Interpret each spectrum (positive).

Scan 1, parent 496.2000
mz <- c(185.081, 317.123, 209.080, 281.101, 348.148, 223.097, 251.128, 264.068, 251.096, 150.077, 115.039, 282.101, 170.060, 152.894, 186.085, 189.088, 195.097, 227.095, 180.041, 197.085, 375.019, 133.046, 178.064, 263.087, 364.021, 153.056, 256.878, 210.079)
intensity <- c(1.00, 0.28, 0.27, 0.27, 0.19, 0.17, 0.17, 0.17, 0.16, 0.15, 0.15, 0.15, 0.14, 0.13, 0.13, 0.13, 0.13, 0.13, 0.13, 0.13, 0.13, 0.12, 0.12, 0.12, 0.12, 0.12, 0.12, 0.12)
ion <- c("C9H13O4+", "C14H21O8+ (C6H13NO5 lost)", "C11H13O4+", NA, "C11H26NO11+ (C9H8O2 lost)", "C12H15O4+", "C14H19O4+", NA, NA, "C5H12NO4+", "C5H7O3+", NA, "C11H8NO+", NA, NA, NA, NA, NA, NA, NA, NA, NA, "C13H8N+", NA, NA, "C8H9O3+", NA, NA)
-> [M+NH4]+ of C20H30O13; a weak lead is Kelampayoside A, COc1cc(OC2OC(COC3OCC(O)(CO)C3O)C(O)C(O)C2O)cc(OC)c1OC or something close to it. Confidence 0.58. tR 131 s.
Chance of each structure for C20H30O13 [M+NH4]+: COc1cc(OC2OC(COC3OCC(O)C(O)C3O)C(O)C(O)C2O)cc(OC)c1OC, p=0.13 | Kelampayoside A, COc1cc(OC2OC(COC3OCC(O)(CO)C3O)C(O)C(O)C2O)cc(OC)c1OC, p=0.13 | something else, p=0.74

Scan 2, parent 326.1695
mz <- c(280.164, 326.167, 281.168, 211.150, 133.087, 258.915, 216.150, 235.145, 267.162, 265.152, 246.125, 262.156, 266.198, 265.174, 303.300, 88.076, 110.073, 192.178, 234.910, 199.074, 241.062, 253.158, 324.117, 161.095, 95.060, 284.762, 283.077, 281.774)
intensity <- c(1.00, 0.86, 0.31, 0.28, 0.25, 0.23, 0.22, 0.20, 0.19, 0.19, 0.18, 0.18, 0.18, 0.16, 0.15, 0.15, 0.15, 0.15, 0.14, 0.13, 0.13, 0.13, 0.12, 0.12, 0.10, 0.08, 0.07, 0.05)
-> Tentative composition C15H24N3O5+. This scan alone may not settle the call. tR 133 s.

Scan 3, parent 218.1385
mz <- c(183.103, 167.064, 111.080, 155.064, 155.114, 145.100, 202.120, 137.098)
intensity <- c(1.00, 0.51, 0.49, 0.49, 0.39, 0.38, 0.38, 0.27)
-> Tentative composition C10H20NO4+. tR 132 s.

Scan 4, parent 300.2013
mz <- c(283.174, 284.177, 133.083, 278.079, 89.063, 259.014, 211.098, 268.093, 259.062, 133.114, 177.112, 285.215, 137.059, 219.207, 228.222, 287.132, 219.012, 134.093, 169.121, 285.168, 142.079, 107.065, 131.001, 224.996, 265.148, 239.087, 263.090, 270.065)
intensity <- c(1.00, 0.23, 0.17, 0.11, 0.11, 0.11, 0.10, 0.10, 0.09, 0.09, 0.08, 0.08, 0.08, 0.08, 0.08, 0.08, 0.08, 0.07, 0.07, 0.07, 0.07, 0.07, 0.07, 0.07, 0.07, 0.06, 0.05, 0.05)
ion <- c("C12H27O7+ (NH3 lost)", NA, NA, NA, NA, NA, NA, NA, NA, NA, NA, NA, "C8H9O2+ (C4H21NO5 lost)", NA, NA, NA, NA, NA, "C10H17O2+ (C2H13NO5 lost)", NA, NA, NA, NA, NA, NA, NA, NA, NA)
-> Tentative composition C12H30NO7+. This ion alone may not settle the call. Confidence 0.87. tR 133 s.

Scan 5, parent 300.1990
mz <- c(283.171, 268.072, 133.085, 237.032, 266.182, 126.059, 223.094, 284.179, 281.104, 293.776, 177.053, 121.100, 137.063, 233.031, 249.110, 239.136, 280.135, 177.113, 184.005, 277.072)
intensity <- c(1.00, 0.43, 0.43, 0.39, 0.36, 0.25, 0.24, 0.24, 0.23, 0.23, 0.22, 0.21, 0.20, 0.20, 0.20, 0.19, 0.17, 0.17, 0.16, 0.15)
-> Tentative composition C12H30NO7+. This scan alone may not settle the call. Much of the strong signal is not assigned to this ion. tR 132 s.

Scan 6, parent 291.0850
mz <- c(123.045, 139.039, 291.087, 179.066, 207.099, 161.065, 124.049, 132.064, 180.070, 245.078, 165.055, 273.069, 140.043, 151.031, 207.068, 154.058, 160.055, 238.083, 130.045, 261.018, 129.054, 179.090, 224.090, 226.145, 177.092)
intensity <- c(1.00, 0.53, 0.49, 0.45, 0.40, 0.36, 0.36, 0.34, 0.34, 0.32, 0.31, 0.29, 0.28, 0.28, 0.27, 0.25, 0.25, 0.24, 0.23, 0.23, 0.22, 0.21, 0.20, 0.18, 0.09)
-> The ion is C15H15O6+. Possibly formed in the source. Much of the strong signal is not assigned to this ion. tR 131 s.

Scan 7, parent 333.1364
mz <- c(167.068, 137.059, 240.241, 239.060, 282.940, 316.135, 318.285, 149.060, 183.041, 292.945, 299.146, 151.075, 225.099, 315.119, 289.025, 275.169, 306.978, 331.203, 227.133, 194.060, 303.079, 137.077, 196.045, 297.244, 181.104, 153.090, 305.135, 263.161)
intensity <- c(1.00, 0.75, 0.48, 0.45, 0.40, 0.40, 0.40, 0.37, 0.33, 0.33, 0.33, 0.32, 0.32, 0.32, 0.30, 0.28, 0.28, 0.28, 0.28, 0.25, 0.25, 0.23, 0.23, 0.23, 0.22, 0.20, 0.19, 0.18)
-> Tentative composition C18H21O6+. This scan alone may not settle the call. Much of the strong signal is not assigned to this ion. tR 133 s.

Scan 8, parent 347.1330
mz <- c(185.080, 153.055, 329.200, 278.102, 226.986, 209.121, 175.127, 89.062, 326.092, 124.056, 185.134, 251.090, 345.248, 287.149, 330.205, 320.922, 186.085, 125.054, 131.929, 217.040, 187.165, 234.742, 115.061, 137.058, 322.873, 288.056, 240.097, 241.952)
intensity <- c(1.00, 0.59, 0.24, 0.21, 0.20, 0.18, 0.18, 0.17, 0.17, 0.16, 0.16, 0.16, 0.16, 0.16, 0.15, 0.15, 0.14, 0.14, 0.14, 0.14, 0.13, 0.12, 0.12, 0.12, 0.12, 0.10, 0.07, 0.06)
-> Tentative composition C15H23O9+. Possibly formed in the source. tR 133 s.

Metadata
Sample origin: Homo sapiens
Acquired on: maXis
Method: C18 positive ESI, maXis Q-TOF
Material: skin swab, Arm
Treatment: personal products resumed
Clinical group: healthy
Time: week 8.5
Project: BP-Microbiome Skin samples 12 volunteers
